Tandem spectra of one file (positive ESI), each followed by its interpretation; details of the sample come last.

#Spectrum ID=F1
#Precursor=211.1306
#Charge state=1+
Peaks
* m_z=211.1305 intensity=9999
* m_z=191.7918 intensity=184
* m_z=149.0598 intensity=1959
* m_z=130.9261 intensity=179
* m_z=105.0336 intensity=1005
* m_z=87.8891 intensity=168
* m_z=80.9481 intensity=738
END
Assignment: Ion formula C10H20NaO3+; adduct and structure open. Another ion of the same compound would help confirm this. Observed at 2.3 min.

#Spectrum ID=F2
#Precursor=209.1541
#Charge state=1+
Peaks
* m_z=209.1537 intensity=957 label=C13H21O2+ precursor
* m_z=191.1432 intensity=3095 label=C13H19O+ loss of H2O
* m_z=173.1327 intensity=1185 label=C13H17+ loss of 2 H2O
* m_z=145.0009 intensity=643
* m_z=143.9970 intensity=1011
* m_z=135.0806 intensity=3950 label=C9H11O+ loss of C4H10O
* m_z=131.0858 intensity=814 label=C10H11+ loss of C3H10O2
* m_z=123.0805 intensity=1009 label=C8H11O+ loss of C5H10O
* m_z=109.1014 intensity=1853 label=C8H13+ loss of C5H8O2
* m_z=109.0650 intensity=9999 label=C7H9O+ loss of C6H12O
* m_z=107.0856 intensity=542 label=C8H11+ loss of C5H10O2
* m_z=102.9704 intensity=742
* m_z=85.9632 intensity=607
* m_z=84.9599 intensity=3689
END
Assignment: C13H21O2+; most likely C13H20O2 as [M+H]+. No structure assigned. Confidence 0.83. Observed at 3.3 min.

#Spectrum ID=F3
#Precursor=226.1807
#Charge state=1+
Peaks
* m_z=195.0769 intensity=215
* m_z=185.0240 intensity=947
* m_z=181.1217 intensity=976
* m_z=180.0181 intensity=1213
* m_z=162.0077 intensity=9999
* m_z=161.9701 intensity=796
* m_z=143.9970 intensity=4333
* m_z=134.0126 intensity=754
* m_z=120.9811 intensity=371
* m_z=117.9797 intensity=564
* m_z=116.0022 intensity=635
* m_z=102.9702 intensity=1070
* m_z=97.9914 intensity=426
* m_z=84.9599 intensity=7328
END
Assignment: Tentative composition C13H24NO2+. This scan alone may not settle the call. Some main peaks are unassigned, so the spectrum may be mixed. Observed at 3.8 min.

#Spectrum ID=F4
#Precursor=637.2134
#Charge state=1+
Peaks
* m_z=591.2064 intensity=1595 label=C29H35O13+ loss of CH2O2
* m_z=550.3474 intensity=1229
* m_z=545.2036 intensity=6923 label=C28H33O11+ loss of C2H4O4
* m_z=383.1566 intensity=586 label=C15H27O11+
* m_z=381.1356 intensity=1584 label=C22H21O6+
* m_z=369.1354 intensity=9999 label=C21H21O6+
* m_z=333.0474 intensity=922
* m_z=327.1262 intensity=814
* m_z=315.0365 intensity=8300 label=C12H11O10+
* m_z=287.1303 intensity=868
* m_z=206.9946 intensity=1077
* m_z=194.9948 intensity=619
* m_z=192.9778 intensity=713
* m_z=144.1178 intensity=511
END
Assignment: Tentative composition C30H37O15+. Confidence 0.55. Observed at 4.3 min.

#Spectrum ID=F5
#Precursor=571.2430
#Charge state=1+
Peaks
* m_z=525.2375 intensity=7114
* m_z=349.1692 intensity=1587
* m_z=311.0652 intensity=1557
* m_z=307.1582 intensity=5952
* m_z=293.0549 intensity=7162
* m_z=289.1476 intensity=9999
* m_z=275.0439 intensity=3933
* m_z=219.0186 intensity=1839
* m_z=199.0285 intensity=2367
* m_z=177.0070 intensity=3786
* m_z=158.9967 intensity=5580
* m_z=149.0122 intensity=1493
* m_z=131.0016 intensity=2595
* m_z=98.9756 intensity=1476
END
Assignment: Mass differences fit CH2O2 to 525.2375. Tentative formulas, best first: C24H45O11P2+, score 0.14. Observed at 4.3 min.

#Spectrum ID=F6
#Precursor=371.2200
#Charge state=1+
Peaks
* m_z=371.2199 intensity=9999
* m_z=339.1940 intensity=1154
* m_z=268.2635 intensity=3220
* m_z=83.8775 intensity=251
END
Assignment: Tentative composition C21H32NaO4+. Observed at 4.4 min.

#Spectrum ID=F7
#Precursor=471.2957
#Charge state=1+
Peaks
* m_z=453.3410 intensity=2345
* m_z=309.2430 intensity=9999 label=C19H33O3+ loss of C6H10O5
* m_z=237.1531 intensity=3755
* m_z=236.1497 intensity=5620
* m_z=217.1954 intensity=3110 label=C16H25+
* m_z=127.0390 intensity=2466 label=C6H7O3+
* m_z=121.1013 intensity=2123 label=C9H13+
* m_z=109.1015 intensity=2318 label=C8H13+
* m_z=97.0286 intensity=4399 label=C5H5O2+
* m_z=95.0857 intensity=4191 label=C7H11+
* m_z=93.0700 intensity=1944 label=C7H9+
* m_z=91.0391 intensity=3764 label=C3H7O3+
* m_z=85.0286 intensity=4689 label=C4H5O2+
* m_z=81.0702 intensity=6430 label=C6H9+
END
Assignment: Tentative composition C25H43O8+. Confidence 0.57. Observed at 4.5 min.

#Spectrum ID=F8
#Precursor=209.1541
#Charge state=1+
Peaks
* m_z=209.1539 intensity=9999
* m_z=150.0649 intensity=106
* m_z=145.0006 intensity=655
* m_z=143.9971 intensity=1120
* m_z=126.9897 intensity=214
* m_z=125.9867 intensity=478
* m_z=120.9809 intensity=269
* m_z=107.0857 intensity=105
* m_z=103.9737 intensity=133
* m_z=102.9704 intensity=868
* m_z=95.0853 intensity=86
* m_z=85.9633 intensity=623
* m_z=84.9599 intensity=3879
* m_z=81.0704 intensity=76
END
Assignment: Tentative composition C13H21O2+. Another ion of the same compound would help confirm this. Observed at 4.6 min.

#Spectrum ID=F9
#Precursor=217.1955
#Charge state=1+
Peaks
* m_z=217.1957 intensity=9999 label=C16H25+ precursor
* m_z=175.1471 intensity=1122
* m_z=161.1326 intensity=2690 label=C12H17+ loss of C4H8
* m_z=147.1174 intensity=1412 label=C11H15+ loss of C5H10
* m_z=135.1169 intensity=2317 label=C10H15+ loss of C6H10
* m_z=133.1014 intensity=2629 label=C10H13+ loss of C6H12
* m_z=121.1014 intensity=1697 label=C9H13+ loss of C7H12
* m_z=119.0858 intensity=1629 label=C9H11+ loss of C7H14
* m_z=107.0858 intensity=1069 label=C8H11+ loss of C8H14
* m_z=105.0697 intensity=964 label=C8H9+ loss of C8H16
* m_z=93.0701 intensity=1282 label=C7H9+ loss of C9H16
* m_z=91.0545 intensity=1720 label=C7H7+ loss of C9H18
* m_z=90.9769 intensity=1322
* m_z=80.9481 intensity=4714
END
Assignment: Ion formula C16H25+; adduct and structure open. Confidence 1.00. Observed at 4.6 min.

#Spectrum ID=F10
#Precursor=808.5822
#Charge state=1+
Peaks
* m_z=808.5803 intensity=4228 label=C44H84NNaO8P+ precursor
* m_z=749.5093 intensity=3452 label=C41H75NaO8P+ loss of C3H9N
* m_z=625.5178 intensity=4555
* m_z=603.5353 intensity=1710
* m_z=467.2516 intensity=353
* m_z=184.0735 intensity=1315
* m_z=146.9818 intensity=9999 label=C2H5NaO4P+
* m_z=121.1012 intensity=390
* m_z=109.1014 intensity=590 label=C8H13+
* m_z=97.1012 intensity=375
* m_z=95.0855 intensity=1048 label=C7H11+
* m_z=86.0966 intensity=3881 label=C5H12N+
* m_z=83.0857 intensity=530 label=C6H11+
* m_z=81.0701 intensity=684 label=C6H9+
END
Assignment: C44H84NNaO8P+; most likely C44H84NO8P as [M+Na]+. No structure assigned. Class: Glycerophospholipids. Confidence 0.72. Observed at 6.4 min.

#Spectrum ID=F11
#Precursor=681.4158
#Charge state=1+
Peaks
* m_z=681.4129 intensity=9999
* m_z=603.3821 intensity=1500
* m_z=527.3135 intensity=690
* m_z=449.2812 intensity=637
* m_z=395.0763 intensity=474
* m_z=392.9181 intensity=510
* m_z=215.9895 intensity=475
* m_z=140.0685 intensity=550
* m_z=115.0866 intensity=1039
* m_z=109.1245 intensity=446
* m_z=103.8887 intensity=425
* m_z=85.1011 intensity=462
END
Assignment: Tentative composition C42H58NaO6+. This scan alone may not settle the call. Observed at 7.1 min.

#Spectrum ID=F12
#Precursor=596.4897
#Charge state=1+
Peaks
* m_z=561.4524 intensity=1334 label=C35H61O5+ loss of H2O + NH3
* m_z=543.4405 intensity=6415 label=C35H59O4+ loss of 2 H2O + NH3
* m_z=525.4308 intensity=5219 label=C35H57O3+ loss of H9NO3
* m_z=507.4196 intensity=2539 label=C35H55O2+ loss of H11NO4
* m_z=389.3417 intensity=1878 label=C26H45O2+
* m_z=149.0963 intensity=9999 label=C10H13O+
* m_z=145.1009 intensity=849 label=C11H13+
* m_z=135.1171 intensity=917 label=C10H15+
* m_z=131.0857 intensity=1142 label=C10H11+
* m_z=121.1014 intensity=1555 label=C9H13+
* m_z=109.1014 intensity=856 label=C8H13+
* m_z=107.0856 intensity=1072 label=C8H11+
* m_z=95.0855 intensity=1297 label=C7H11+
* m_z=93.0701 intensity=966 label=C7H9+
END
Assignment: C35H66NO6+; most likely C35H62O6 as [M+NH4]+. No structure assigned. Confidence 0.77. Observed at 7.2 min.
Ranked candidates for C35H62O6 [M+NH4]+: Corossolone, CCCCCCCCCCCCC(O)C1CCC(C(O)CCCCC(=O)CCCCCCCC2=CC(C)OC2=O)O1, p=0.21 | rollidecin C, CCCCCCCCCCCCC(O)C1CCC(C2CCC(CCCCCCCC(O)CC3=CC(C)OC3=O)O2)O1, p=0.10 | CCCCCCCCCC(O)C1CCC(C2CCC(CCCCCCCCCCC(O)CC3=CC(C)OC3=O)O2)O1, p=0.08 | goniotrionin, CCCCCCCCCCCCCCC=CC(O)CC(O)C1CCC(CCCCCC(O)CC2=CC(C)OC2=O)O1, p=0.06 | asimilobin, CCCCCCCCCCCCCCC(O)C1CCC(C2CCC(CCCCCC(O)CC3=CC(C)OC3=O)O2)O1, p=0.05 | none of these, p=0.50

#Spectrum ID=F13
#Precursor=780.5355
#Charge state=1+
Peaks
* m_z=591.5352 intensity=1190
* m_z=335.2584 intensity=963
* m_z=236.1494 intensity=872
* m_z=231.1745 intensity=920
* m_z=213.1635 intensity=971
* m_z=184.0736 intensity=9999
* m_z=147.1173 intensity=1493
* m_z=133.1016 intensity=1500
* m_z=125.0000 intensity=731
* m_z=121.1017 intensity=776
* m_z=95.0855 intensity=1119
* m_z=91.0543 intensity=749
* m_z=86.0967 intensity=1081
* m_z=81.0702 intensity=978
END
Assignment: Fragments with one fitting formula: 147.1173 C11H15+, 133.1016 C10H13+, 121.1017 C9H13+, 95.0855 C7H11+, 91.0543 C7H7+, 86.0967 C5H12N+, 81.0702 C6H9+. Observed at 7.2 min.

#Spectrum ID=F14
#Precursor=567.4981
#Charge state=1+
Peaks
* m_z=567.4968 intensity=9999 label=C33H68NaO5+ precursor
* m_z=175.1486 intensity=624 label=C13H19+
* m_z=159.1174 intensity=892 label=C12H15+
* m_z=157.1013 intensity=866
* m_z=145.1014 intensity=1813 label=C11H13+
* m_z=135.1167 intensity=514 label=C10H15+
* m_z=133.1014 intensity=1126 label=C10H13+
* m_z=131.0856 intensity=595 label=C10H11+
* m_z=121.1014 intensity=654 label=C9H13+
* m_z=119.0857 intensity=1907 label=C9H11+
* m_z=107.0855 intensity=922 label=C8H11+
* m_z=105.0700 intensity=717 label=C8H9+
* m_z=93.0700 intensity=863 label=C7H9+
* m_z=81.0703 intensity=519 label=C6H9+
END
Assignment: C33H68NaO5+; most likely C33H68O5 as [M+Na]+. No structure assigned. Another ion of the same compound would help confirm this. Confidence 0.88. Observed at 7.5 min.

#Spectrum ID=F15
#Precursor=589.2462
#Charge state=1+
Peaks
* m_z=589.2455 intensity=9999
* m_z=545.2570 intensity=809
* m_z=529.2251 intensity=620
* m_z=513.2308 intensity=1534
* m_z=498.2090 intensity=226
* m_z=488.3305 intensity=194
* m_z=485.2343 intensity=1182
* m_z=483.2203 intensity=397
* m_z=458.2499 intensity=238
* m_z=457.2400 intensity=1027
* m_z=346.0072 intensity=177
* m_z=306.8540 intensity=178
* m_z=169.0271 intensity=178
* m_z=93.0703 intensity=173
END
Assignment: Mass differences fit CO2 to 545.2570, C2H4O2 to 529.2251. Fragments with one fitting formula: 93.0703 C7H9+. Observed at 7.6 min.

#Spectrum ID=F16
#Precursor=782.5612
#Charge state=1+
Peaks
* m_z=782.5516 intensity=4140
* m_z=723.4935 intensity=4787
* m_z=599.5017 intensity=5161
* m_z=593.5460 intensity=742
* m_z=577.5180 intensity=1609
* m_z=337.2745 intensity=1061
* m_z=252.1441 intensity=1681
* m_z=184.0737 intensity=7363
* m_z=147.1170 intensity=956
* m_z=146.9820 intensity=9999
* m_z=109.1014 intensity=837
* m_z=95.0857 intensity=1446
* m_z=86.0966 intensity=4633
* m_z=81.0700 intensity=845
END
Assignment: Tentative composition C44H79NO8P+. The selected precursor is its M+2 isotope peak. Confidence 0.56. Observed at 7.8 min.

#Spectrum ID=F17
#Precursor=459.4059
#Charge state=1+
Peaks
* m_z=441.3946 intensity=9999 label=C27H53O4+ loss of H2O
* m_z=423.3828 intensity=1925 label=C27H51O3+ loss of 2 H2O
* m_z=349.3475 intensity=3733 label=C24H45O+ loss of C3H10O4
* m_z=331.3347 intensity=1416
* m_z=149.1329 intensity=2035 label=C11H17+
* m_z=135.1169 intensity=2065 label=C10H15+
* m_z=121.1014 intensity=1926 label=C9H13+
* m_z=111.1171 intensity=1360 label=C8H15+
* m_z=109.1016 intensity=1572 label=C8H13+
* m_z=97.1014 intensity=2959 label=C7H13+
* m_z=95.0856 intensity=2776 label=C7H11+
* m_z=85.1014 intensity=2568 label=C6H13+
* m_z=83.0857 intensity=3076 label=C6H11+
* m_z=81.0702 intensity=2768 label=C6H9+
END
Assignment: A weak lead: MG 24:0;O, C27H54O5, [M+H]+. Confidence 0.65. Observed at 7.9 min.

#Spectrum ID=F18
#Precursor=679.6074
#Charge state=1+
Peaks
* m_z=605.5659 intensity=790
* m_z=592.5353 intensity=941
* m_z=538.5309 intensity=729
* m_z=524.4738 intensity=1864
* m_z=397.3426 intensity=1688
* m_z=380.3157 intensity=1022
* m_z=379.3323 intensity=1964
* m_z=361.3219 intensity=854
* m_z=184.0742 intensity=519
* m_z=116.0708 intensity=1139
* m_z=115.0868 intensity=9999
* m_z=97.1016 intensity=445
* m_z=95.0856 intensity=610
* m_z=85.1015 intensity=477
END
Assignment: Fragments with one fitting formula: 116.0708 C5H10NO2+, 115.0868 C5H11N2O+, 95.0856 C7H11+. Observed at 8.2 min.

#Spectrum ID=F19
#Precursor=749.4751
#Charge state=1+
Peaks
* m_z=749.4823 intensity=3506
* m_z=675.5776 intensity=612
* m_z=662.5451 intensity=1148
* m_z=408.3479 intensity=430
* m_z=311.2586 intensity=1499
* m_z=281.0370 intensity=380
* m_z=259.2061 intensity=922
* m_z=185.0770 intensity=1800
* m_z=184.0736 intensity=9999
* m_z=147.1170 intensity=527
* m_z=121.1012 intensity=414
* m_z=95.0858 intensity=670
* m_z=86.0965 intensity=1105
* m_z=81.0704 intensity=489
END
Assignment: Fragments with one fitting formula: 147.1170 C11H15+, 95.0858 C7H11+, 86.0965 C5H12N+. Observed at 8.2 min.

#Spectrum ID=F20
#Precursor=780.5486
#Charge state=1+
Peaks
* m_z=693.5024 intensity=411
* m_z=591.5347 intensity=439
* m_z=516.3907 intensity=171
* m_z=389.3043 intensity=221
* m_z=252.1443 intensity=330
* m_z=237.1538 intensity=163
* m_z=236.1490 intensity=825 label=C10H22NO5+
* m_z=184.0735 intensity=9999
* m_z=124.9999 intensity=568
* m_z=109.1013 intensity=188
* m_z=95.0859 intensity=194
* m_z=86.0965 intensity=1203 label=C5H12N+
* m_z=83.0857 intensity=158
* m_z=81.0701 intensity=199
END
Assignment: Tentative composition C42H80NNaO8P+. Another ion of the same compound would help confirm this. Confidence 0.73. Observed at 8.3 min.

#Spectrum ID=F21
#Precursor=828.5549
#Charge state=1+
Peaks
* m_z=828.5525 intensity=1614 label=C46H80NNaO8P+ precursor
* m_z=801.1178 intensity=474
* m_z=769.4779 intensity=2281 label=C43H71NaO8P+ loss of C3H9N
* m_z=645.4863 intensity=5278
* m_z=608.9013 intensity=456
* m_z=444.5407 intensity=459
* m_z=382.8489 intensity=473
* m_z=196.0390 intensity=387
* m_z=184.0735 intensity=9999
* m_z=171.1383 intensity=594 label=C10H19O2+
* m_z=146.9818 intensity=3957 label=C2H5NaO4P+
* m_z=86.0966 intensity=3520 label=C5H12N+
* m_z=85.0260 intensity=435 label=C2H6NaO2+
* m_z=84.1140 intensity=375
END
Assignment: Tentative composition C46H80NNaO8P+. Confidence 0.63. Observed at 8.4 min.

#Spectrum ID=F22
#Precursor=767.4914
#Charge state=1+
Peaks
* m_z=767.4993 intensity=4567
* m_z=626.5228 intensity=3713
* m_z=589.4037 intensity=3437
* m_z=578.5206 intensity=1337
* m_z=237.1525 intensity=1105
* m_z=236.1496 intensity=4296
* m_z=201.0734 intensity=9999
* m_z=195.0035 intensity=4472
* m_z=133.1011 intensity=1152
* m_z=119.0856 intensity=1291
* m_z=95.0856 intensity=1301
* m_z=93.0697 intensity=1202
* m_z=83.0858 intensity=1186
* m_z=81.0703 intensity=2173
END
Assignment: Fragments with one fitting formula: 133.1011 C10H13+, 119.0856 C9H11+, 95.0856 C7H11+, 93.0697 C7H9+, 83.0858 C6H11+, 81.0703 C6H9+. Observed at 8.5 min.

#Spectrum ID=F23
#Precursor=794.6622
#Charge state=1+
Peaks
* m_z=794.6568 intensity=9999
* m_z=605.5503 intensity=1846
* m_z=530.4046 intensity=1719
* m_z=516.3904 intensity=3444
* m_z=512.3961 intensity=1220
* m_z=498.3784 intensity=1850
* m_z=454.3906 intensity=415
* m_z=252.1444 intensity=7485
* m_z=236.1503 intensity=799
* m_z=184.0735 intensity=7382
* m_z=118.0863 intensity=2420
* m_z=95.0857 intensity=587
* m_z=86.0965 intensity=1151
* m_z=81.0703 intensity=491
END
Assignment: Fragments with one fitting formula: 118.0863 C5H12NO2+, 95.0857 C7H11+, 86.0965 C5H12N+, 81.0703 C6H9+. Observed at 8.8 min.

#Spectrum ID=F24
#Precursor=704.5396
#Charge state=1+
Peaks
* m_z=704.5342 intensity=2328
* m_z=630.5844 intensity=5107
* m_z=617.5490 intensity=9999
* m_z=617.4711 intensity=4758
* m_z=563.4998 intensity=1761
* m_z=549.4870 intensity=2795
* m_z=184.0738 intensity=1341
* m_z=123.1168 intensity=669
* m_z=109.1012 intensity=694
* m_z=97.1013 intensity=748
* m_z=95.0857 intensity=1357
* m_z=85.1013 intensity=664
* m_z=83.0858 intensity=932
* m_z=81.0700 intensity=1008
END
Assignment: Fragments with one fitting formula: 123.1168 C9H15+, 109.1012 C8H13+, 97.1013 C7H13+, 95.0857 C7H11+, 85.1013 C6H13+, 83.0858 C6H11+, 81.0700 C6H9+. Observed at 9.0 min.

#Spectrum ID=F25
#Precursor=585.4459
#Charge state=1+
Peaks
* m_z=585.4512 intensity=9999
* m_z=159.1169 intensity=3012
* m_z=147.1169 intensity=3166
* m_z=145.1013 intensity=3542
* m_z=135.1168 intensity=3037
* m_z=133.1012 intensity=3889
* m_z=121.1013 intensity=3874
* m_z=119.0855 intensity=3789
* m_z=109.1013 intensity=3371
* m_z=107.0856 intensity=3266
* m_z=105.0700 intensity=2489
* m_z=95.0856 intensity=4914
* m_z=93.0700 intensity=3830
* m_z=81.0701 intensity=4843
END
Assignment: Fragments with one fitting formula: 159.1169 C12H15+, 147.1169 C11H15+, 145.1013 C11H13+, 135.1168 C10H15+, 133.1012 C10H13+, 121.1013 C9H13+, 119.0855 C9H11+, 109.1013 C8H13+, 107.0856 C8H11+, 105.0700 C8H9+, 95.0856 C7H11+, 93.0700 C7H9+, 81.0701 C6H9+. Tentative formulas, best first: C44H57+, score 0.50. Observed at 9.1 min.

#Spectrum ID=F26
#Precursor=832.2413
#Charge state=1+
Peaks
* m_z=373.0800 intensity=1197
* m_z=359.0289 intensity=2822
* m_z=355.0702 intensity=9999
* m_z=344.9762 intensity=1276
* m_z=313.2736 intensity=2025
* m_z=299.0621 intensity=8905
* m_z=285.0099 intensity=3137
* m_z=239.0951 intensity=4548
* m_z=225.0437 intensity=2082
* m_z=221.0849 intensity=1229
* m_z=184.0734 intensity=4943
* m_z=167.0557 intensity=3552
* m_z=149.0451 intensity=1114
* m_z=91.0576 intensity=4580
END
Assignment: Reads as siloxane background ion. Confidence 0.95. Observed at 9.2 min.

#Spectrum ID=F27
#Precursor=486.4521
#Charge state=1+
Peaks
* m_z=451.4157 intensity=2861 label=C29H55O3+ loss of H2O + NH3
* m_z=395.3904 intensity=2199 label=C26H51O2+ loss of C3H9NO2
* m_z=377.3786 intensity=5361 label=C26H49O+ loss of C3H11NO3
* m_z=359.3682 intensity=4316 label=C26H47+ loss of C3H13NO4
* m_z=149.1326 intensity=2610 label=C11H17+
* m_z=135.1170 intensity=4057 label=C10H15+
* m_z=123.1169 intensity=4016 label=C9H15+
* m_z=121.1013 intensity=1996 label=C9H13+
* m_z=111.1171 intensity=3012 label=C8H15+
* m_z=109.1013 intensity=7626 label=C8H13+
* m_z=97.1013 intensity=5888 label=C7H13+
* m_z=95.0857 intensity=9999 label=C7H11+
* m_z=83.0858 intensity=5380 label=C6H11+
* m_z=81.0701 intensity=8114 label=C6H9+
END
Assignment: C29H60NO4+; most likely C29H56O4 as [M+NH4]+. No structure assigned. Class: Glycerolipids. Confidence 0.99. Observed at 9.2 min.

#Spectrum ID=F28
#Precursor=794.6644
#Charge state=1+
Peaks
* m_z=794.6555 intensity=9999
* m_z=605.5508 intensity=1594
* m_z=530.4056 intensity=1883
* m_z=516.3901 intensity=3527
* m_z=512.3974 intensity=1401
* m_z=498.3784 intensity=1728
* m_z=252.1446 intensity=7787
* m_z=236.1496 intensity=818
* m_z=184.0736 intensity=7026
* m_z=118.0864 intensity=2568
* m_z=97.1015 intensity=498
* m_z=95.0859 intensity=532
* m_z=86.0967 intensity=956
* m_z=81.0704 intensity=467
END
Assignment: Fragments with one fitting formula: 118.0864 C5H12NO2+, 97.1015 C7H13+, 95.0859 C7H11+, 86.0967 C5H12N+, 81.0704 C6H9+. Observed at 9.3 min.

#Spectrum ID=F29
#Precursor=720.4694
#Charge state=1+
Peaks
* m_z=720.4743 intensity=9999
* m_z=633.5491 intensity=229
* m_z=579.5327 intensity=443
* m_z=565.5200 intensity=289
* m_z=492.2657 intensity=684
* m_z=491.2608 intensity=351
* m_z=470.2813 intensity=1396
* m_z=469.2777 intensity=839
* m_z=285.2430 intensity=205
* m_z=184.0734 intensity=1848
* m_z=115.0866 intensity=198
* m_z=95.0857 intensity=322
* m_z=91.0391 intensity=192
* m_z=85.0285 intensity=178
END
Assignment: Fragments with one fitting formula: 115.0866 C5H11N2O+, 95.0857 C7H11+, 91.0391 C3H7O3+, 85.0285 C4H5O2+. Observed at 9.4 min.

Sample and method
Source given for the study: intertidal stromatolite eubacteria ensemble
MS platform: Q Exactive
Preparation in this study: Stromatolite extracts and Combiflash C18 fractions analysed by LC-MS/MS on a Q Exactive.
Sample: setting: intertidal pool; material: stromatolite; flag: 1
Project: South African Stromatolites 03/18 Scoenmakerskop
